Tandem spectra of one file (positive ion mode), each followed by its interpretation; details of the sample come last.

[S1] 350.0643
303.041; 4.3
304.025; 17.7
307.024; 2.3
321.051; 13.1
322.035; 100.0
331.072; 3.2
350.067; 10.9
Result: Mass differences fit C2H4 to 322.035. Ranked ion formulas (unconfirmed): C11H16N3O8S+ (score 0.14, explains 77%). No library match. Elutes at 42.3 min.

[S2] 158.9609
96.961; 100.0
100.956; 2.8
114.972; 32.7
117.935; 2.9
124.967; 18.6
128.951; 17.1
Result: Reads as inorganic or metal-containing ion. Confidence 0.80. Elutes at 42.4 min.

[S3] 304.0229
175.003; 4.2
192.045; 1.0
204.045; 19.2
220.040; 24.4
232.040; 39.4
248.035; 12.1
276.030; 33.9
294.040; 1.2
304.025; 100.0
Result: Reads as metal adduct ion. Confidence 0.57. Elutes at 42.5 min.

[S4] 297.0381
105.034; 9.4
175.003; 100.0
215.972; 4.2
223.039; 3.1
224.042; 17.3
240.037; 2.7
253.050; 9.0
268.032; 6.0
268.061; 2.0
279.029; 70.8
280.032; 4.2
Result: Ion C16H9O6+, likely [M+H]+ of C16H8O6; structure open. Confidence 0.84. Elutes at 42.6 min.
Annotated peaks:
- m/z 253.050 C15H9O4+

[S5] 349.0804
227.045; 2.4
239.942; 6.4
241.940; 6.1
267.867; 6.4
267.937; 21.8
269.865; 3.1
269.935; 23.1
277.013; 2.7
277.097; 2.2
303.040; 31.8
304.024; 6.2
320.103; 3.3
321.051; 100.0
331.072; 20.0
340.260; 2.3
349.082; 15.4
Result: Mass differences fit H2O to 331.072, C2H4 to 321.051, C2H6O to 303.040. Ranked ion formulas (unconfirmed): C19H13N2O5+ (score 0.31, explains 56%). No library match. Elutes at 42.6 min.

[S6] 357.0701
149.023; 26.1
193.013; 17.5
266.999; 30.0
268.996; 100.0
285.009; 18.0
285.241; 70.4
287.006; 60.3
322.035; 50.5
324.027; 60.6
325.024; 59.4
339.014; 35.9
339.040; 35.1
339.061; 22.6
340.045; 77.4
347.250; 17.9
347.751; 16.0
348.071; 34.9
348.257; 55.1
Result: Mass differences fit NH3 to 340.045, H2O to 339.061, H2O + NH3 to 322.035. Formula: undetermined. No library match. Elutes at 42.8 min.

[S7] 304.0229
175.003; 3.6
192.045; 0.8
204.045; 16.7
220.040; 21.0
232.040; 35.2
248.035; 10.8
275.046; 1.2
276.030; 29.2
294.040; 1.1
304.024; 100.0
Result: Reads as metal adduct ion. Confidence 0.57. Elutes at 42.9 min.

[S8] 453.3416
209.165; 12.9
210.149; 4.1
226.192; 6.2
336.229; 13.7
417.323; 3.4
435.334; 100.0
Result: [M+H]+ of C24H44N4O4; best candidate, uncertain: O=C1CCCCC(=O)NCCCCCCNC(=O)CCCCC(=O)NCCCCCCN1. Class: Lactams. Confidence 0.64. Elutes at 43.0 min.
Structure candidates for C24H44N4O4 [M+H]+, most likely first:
- O=C1CCCCC(=O)NCCCCCCNC(=O)CCCCC(=O)NCCCCCCN1, p=0.64
- O=C1CCCCCNC(=O)CCCCCNC(=O)CCCCCNC(=O)CCCCCN1, p=0.08
- something else, p=0.28
Annotated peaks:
- m/z 435.334 C24H43N4O3+
- m/z 336.229 C18H30N3O3+
- m/z 226.192 C12H24N3O+
- m/z 210.149 C12H20NO2+
- m/z 209.165 C12H21N2O+

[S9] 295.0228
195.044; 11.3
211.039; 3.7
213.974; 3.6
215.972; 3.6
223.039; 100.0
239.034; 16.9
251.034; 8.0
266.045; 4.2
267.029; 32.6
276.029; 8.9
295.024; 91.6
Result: Ion C16H7O6+, likely [M+H]+ of C16H6O6; structure open. Confidence 0.74. Elutes at 43.1 min.
Structure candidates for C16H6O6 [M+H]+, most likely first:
- BPDA, O=C1OC(=O)c2cc(-c3ccc4c(c3)C(=O)OC4=O)ccc21, p=0.07
- 8-phenylfuro[3,4-f][2]benzofuran-1,3,5,7-tetrone, O=c1oc(=O)c2c(-c3ccccc3)c3c(=O)oc(=O)c3cc12, p=0.04
- O=C1OC(=O)c2cccc3c2c(=O)oc(=O)c2c1cccc23, p=0.04
- 4-phenylfuro[3,4-e][2]benzofuran-1,3,6,8-tetrone, O=c1oc(=O)c2c1cc(-c1ccccc1)c1c(=O)oc(=O)c12, p=0.04
- something else, p=0.81
Annotated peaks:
- m/z 295.024 precursor
- m/z 195.044 C13H7O2+

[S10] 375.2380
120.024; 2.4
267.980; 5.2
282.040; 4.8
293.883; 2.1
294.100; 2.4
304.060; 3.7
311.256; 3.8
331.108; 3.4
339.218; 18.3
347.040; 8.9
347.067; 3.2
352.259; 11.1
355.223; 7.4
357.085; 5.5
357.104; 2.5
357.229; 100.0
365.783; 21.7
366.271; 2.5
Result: Mass differences fit H2O to 357.229, 2 H2O to 339.218. Ranked ion formulas (unconfirmed): C19H35O7+ (score 0.67, explains 31%); C20H31N4O3+ (score 0.10, explains 27%). If right, neutral C19H34O7, [M+H]+. Under C19H35O7+: fragments: 357.229 C19H33O6+, 339.218 C19H31O5+. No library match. Elutes at 43.3 min.

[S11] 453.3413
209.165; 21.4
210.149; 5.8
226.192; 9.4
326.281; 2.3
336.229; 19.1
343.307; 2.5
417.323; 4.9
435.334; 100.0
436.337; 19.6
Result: [M+H]+ of C24H44N4O4; best candidate, uncertain: O=C1CCCCC(=O)NCCCCCCNC(=O)CCCCC(=O)NCCCCCCN1. Class: Lactams. Confidence 0.65. Elutes at 43.4 min.
Structure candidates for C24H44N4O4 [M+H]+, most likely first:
- O=C1CCCCC(=O)NCCCCCCNC(=O)CCCCC(=O)NCCCCCCN1, p=0.65
- O=C1CCCCCNC(=O)CCCCCNC(=O)CCCCCNC(=O)CCCCCN1, p=0.08
- something else, p=0.27
Annotated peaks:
- m/z 435.334 C24H43N4O3+
- m/z 417.323 C24H41N4O2+
- m/z 336.229 C18H30N3O3+
- m/z 226.192 C12H24N3O+
- m/z 210.149 C12H20NO2+
- m/z 209.165 C12H21N2O+

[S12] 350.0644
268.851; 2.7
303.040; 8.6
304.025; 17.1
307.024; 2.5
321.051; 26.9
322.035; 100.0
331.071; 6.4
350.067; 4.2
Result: Mass differences fit C2H4 to 322.035, C2H6O to 304.025. Ranked ion formulas (unconfirmed): C11H16N3O8S+ (score 0.15, explains 61%). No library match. Elutes at 43.4 min.

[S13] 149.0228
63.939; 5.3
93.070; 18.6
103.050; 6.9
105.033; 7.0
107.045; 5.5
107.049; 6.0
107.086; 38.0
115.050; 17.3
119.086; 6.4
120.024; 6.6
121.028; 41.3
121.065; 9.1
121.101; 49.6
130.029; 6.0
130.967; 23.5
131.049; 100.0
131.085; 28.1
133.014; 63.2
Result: Tentative composition C8H5O3+. This spectrum alone may not be enough to confirm it. Much of the strong signal is not assigned to this ion. Elutes at 43.5 min.

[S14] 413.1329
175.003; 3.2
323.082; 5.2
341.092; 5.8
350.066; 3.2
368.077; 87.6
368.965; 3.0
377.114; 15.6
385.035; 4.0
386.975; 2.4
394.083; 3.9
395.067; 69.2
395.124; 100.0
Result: Mass differences fit H2O to 395.124, 2 H2O to 377.114, C2H7N to 368.077. Formula: undetermined. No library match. Elutes at 43.8 min.

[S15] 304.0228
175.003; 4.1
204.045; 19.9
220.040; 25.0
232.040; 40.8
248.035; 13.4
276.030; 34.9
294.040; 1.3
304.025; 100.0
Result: Reads as metal adduct ion. Confidence 0.57. Elutes at 44.0 min.

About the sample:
Source given for the study: environmental samples
Acquired on: LTQ Orbitrap Velos Pro
Study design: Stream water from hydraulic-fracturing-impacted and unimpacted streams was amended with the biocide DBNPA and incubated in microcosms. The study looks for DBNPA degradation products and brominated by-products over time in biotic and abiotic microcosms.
Setting: Laurel stream
Material: stream water
Treatment: DBNPA biocide
Time: day 21
Health: hydraulic fracturing impacted
Microcosm type: biotic
Title: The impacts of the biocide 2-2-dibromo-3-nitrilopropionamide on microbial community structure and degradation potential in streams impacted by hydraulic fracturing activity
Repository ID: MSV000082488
